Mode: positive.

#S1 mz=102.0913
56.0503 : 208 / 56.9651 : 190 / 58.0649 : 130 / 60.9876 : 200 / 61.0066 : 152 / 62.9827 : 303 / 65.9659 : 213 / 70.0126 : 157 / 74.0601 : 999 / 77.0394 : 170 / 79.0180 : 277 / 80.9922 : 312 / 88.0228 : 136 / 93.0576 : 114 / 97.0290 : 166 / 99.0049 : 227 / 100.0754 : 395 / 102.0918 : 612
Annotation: Composition C5H12NO+; not identified further. Some main peaks are unassigned, so the spectrum may be mixed. It comes off at 7.0 min.

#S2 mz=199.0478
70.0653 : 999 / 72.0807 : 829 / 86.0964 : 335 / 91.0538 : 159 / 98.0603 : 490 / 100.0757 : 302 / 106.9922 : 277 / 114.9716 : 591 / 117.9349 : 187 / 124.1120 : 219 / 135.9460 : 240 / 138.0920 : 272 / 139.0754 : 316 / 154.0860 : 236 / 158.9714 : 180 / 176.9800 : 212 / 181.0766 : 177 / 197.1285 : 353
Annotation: Low-mass fragments fit 91.0538 C7H7+. Possible markers: 91.0538 (benzyl or tropylium). No formula scored well. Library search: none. It comes off at 7.0 min.

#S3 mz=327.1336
70.0649 : 83 C4H8N+ / 107.0493 : 500 C7H7O+ / 114.0553 : 50 C5H8NO2+ / 136.0758 : 999 C8H10NO+ / 137.0795 : 112 / 188.0306 : 120 / 189.0128 : 55 / 193.0979 : 137 C10H13N2O2+ / 197.1293 : 330 / 198.1320 : 53 / 221.0934 : 140 C11H13N2O3+ / 254.1186 : 230 C16H16NO2+ (C2H3NO2 lost) / 271.0978 : 54 C16H15O4+ (C2H4N2 lost) / 284.1184 : 55 / 287.0971 : 58 / 289.1072 : 61 / 299.1406 : 124 C17H19N2O3+ (CO lost) / 305.1099 : 222
Annotation: [M+H]+ of C18H18N2O4; a weak lead is O=C1NC(Cc2ccc(O)cc2)C(=O)NC1Cc1ccc(O)cc1 or something close to it. Class: Carboxylic acids and derivatives. Estimated probability 0.56. It comes off at 6.7 min.
Ranked candidates for C18H18N2O4 [M+H]+: 56% O=C1NC(Cc2ccc(O)cc2)C(=O)NC1Cc1ccc(O)cc1; 44% not listed

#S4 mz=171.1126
69.0698 : 372 C5H9+ / 72.0444 : 410 C3H6NO+ (C5H9NO lost) / 72.0809 : 185 C4H10N+ (C4H5NO2 lost) / 82.0653 : 88 C5H8N+ (C3H7NO2 lost) / 84.0446 : 103 C4H6NO+ (C4H9NO lost) / 84.9605 : 116 / 86.0965 : 762 C5H12N+ (C3H3NO2 lost) / 87.0554 : 119 C3H7N2O+ (C5H8O lost) / 88.0138 : 227 / 97.0650 : 237 C6H9O+ (C2H6N2O lost) / 98.0966 : 426 C6H12N+ (C2H3NO2 lost) / 99.0552 : 175 C4H7N2O+ (C4H8O lost) / 104.0086 : 137 / 114.0921 : 432 C6H12NO+ (C2H3NO lost) / 122.0199 : 160 / 126.0913 : 158 C7H12NO+ (CH3NO lost) / 150.0147 : 108 / 169.0764 : 999
Annotation: C8H15N2O2+; most likely C8H14N2O2 as [M+H]+. No structure assigned. Class: Carboxylic acids and derivatives. Estimated probability 0.99. It comes off at 6.0 min.
Ranked candidates for C8H14N2O2 [M+H]+: 10% 3-(2-methylpropyl)piperazine-2,5-dione, CC(C)CC1NC(=O)CNC1=O; 90% not listed

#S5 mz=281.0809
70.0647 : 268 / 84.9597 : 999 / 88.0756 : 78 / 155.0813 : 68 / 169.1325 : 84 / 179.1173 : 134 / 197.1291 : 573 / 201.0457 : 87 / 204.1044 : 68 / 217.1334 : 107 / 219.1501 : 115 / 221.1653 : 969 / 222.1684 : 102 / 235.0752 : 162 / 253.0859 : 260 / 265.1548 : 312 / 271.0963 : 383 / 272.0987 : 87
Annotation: Precursor loses CO to 253.0859, CH2O2 to 235.0752. Low-mass fragments fit 88.0756 C4H10NO+, 70.0647 C4H8N+. Possible markers: 70.0647 (proline immonium). No formula scored well. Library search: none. It comes off at 6.6 min.

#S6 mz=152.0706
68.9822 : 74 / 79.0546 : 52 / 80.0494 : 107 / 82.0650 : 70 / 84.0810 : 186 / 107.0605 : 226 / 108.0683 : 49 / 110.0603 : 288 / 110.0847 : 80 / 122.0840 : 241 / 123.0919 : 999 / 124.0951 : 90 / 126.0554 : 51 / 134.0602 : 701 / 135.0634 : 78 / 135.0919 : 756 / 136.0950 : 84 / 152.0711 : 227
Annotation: Composition C8H10NO2+; not identified further. Possibly formed in the source. Some main peaks are unassigned, so the spectrum may be mixed. It comes off at 5.9 min.

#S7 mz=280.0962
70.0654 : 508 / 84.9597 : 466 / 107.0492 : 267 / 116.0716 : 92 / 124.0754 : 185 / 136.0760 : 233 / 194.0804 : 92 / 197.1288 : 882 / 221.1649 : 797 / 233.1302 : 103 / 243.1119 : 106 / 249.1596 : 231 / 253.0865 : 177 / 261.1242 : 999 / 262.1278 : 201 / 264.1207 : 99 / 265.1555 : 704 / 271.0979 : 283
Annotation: Precursor loses HCN to 253.0865. Low-mass fragments fit 136.0760 C8H10NO+, 107.0492 C7H7O+, 70.0654 C4H8N+. Possible markers: 136.0760 (tyrosine immonium), 70.0654 (proline immonium). No formula scored well. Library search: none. It comes off at 6.5 min.

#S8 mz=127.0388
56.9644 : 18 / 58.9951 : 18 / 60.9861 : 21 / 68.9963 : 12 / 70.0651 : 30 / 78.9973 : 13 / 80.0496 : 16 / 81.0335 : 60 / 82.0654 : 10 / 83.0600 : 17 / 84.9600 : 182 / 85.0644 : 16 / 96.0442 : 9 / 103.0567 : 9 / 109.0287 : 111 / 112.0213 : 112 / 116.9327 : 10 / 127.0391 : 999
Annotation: Precursor loses H2O to 109.0287, CH2O2 to 81.0335. Low-mass fragments fit 109.0287 C6H5O2+, 81.0335 C5H5O+. No formula scored well. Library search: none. It comes off at 6.1 min.

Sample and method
Organism or sample type: Streptomyces
Acquired on: maXis
Study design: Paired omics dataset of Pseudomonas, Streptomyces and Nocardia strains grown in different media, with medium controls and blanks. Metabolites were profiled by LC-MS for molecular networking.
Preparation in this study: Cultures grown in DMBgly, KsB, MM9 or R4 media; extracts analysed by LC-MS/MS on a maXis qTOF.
Medium: R4
Strain: DH12
Project: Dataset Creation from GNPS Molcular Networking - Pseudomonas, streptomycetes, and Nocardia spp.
